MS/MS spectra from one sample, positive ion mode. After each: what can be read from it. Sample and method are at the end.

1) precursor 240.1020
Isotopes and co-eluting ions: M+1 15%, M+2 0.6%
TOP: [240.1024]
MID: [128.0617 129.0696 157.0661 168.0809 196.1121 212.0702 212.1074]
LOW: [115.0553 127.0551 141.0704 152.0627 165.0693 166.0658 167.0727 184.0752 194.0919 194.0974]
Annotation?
Reads as calcium adduct ion (CaC9H18N3O2+). Retention 5.2 min. CE 15.

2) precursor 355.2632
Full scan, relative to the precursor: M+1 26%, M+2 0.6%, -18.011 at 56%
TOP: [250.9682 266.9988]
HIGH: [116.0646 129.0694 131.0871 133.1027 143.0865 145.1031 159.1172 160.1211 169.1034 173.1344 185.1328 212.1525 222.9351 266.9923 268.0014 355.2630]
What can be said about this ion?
The ion is C24H35O2+. A better scan would help confirm this. Much of the strong signal is not assigned to this ion. Retention 5.3 min. CE 15.

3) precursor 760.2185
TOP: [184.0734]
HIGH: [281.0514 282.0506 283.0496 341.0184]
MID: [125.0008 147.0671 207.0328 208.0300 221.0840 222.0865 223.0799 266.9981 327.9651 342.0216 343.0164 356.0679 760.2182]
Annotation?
Reads as siloxane background ion. The spectrum may be mixed. Retention 4.8 min. CE 15.

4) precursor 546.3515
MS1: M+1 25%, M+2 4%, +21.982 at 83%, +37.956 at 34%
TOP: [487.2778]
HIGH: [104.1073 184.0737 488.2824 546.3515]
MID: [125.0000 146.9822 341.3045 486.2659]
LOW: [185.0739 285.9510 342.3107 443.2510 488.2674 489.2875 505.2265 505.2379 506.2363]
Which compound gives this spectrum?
The ion is C28H53NO7P+. A better scan would help confirm this. Retention 4.2 min. CE 15.

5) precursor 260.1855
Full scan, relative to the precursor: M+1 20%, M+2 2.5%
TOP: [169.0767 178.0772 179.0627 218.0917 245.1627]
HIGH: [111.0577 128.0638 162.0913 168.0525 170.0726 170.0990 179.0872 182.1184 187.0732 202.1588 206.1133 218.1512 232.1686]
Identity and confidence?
No confident match or formula. Retention 5.0 min. CE 15.

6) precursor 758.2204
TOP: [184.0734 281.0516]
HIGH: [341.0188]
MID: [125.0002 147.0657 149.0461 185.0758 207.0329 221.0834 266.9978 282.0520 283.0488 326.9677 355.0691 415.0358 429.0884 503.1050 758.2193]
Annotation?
Reads as siloxane background ion. A better scan would help confirm this. The spectrum may be mixed. Retention 4.3 min. CE 15.

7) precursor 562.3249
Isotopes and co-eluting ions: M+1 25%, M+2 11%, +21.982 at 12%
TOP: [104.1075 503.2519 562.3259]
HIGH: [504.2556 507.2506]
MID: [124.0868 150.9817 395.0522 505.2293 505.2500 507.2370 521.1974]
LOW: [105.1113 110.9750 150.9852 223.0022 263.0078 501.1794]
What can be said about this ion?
Ion formula probably C26H54KNO7P+. A better scan would help confirm this. Retention 4.2 min. CE 15.

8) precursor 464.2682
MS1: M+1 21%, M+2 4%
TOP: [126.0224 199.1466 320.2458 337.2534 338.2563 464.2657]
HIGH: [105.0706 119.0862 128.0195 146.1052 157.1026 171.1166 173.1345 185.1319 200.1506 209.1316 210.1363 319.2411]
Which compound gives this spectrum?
Small ions: 171.1166 C13H15+, 157.1026 C12H13+, 119.0862 C9H11+, 105.0706 C8H9+. Retention 4.4 min. CE 15.

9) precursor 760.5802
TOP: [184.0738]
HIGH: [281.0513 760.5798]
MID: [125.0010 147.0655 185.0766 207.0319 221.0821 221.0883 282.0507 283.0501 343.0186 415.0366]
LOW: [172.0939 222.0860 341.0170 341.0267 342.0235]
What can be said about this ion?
Tentatively the lipid PC 34:1 (C42H82NO8P, [M+H]+). The spectrum may be mixed. Retention 5.2 min. CE 15.
Peaks: 760.5798 C42H83NO8P+ precursor; 221.0821 C12H13O4+; 184.0738 C5H15NO4P+; 147.0655 C6H11O4+; 125.0010 C2H6O4P+

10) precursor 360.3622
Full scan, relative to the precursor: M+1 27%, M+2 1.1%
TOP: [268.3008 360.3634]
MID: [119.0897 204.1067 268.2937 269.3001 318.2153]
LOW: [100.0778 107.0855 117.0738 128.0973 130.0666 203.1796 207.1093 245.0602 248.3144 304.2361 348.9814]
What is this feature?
Tentatively Cetalkonium, CCCCCCCCCCCCCCCC[N+](C)(C)Cc1ccccc1 or a related isomer (C25H46N, [M]+). Likely class: Benzene and substituted derivatives. Retention 4.8 min. CE 15.
Possible structures for C25H46N [M]+ (probability): 58% Cetalkonium, CCCCCCCCCCCCCCCC[N+](C)(C)Cc1ccccc1; 3% benzyl-diethyl-tetradecylazanium, CCCCCCCCCCCCCC[N+](CC)(CC)Cc1ccccc1; 39% none of these
Peaks: 360.3634 C25H46N+ precursor; 268.3008 C18H38N+ (loss of C7H8); 203.1796 C15H23+ (loss of C10H23N); 107.0855 C8H11+

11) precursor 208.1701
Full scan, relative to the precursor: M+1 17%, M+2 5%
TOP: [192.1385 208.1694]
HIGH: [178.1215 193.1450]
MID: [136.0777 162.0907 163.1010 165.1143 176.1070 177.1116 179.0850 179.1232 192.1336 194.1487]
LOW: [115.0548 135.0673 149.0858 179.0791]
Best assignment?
Ion formula probably C13H22NO+. The call may need more than this one scan. Retention 5.0 min. CE 15.

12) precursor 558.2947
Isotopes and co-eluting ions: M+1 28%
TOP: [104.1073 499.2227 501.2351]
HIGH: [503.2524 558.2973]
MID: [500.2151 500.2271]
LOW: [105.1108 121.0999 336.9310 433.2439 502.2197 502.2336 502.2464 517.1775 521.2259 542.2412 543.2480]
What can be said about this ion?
Tentatively the lipid LPC 18:2 (C26H50NO7P, [M+K]+). Retention 4.3 min. CE 15.
Peaks: 558.2973 C26H50KNO7P+ precursor; 503.2524 C23H45KO7P+ (loss of C3H5N); 502.2336 C22H42KNO7P+ (loss of C4H8); 499.2227 C23H41KO7P+ (loss of C3H9N); 104.1073 C5H14NO+

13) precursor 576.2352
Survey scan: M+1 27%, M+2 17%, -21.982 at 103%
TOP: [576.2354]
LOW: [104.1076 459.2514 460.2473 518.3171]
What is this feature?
Ion formula probably C26H44KNNaO7S+. Another ion of the same compound would help confirm this. Retention 4.2 min. CE 15.
Peaks: 576.2354 C26H44KNNaO7S+ precursor; 104.1076 C5H14NO+

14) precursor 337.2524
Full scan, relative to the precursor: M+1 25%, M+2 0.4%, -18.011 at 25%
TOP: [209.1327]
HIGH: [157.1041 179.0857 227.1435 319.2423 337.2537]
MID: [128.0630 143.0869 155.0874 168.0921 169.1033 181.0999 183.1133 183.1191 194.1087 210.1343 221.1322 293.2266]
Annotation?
Reads as calcium adduct ion (CaC18H37N2O+). Retention 4.4 min. CE 15.

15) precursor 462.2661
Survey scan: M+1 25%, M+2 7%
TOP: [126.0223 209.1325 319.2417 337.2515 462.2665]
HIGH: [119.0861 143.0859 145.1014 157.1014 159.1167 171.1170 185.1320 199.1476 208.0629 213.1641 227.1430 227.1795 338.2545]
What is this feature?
Ion formula probably C26H40NO4S+. Retention 4.5 min. CE 15.
Peaks: 462.2665 C26H40NO4S+ precursor; 319.2417 C24H31+ (loss of C2H9NO4S); 227.1795 C17H23+; 227.1430 C16H19O+; 213.1641 C16H21+; 209.1325 C16H17+; 171.1170 C13H15+; 159.1167 C12H15+; 157.1014 C12H13+; 145.1014 C11H13+; 143.0859 C11H11+; 126.0223 C2H8NO3S+; 119.0861 C9H11+

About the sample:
Mass spectrometer: Waters SYNAPT G2-S
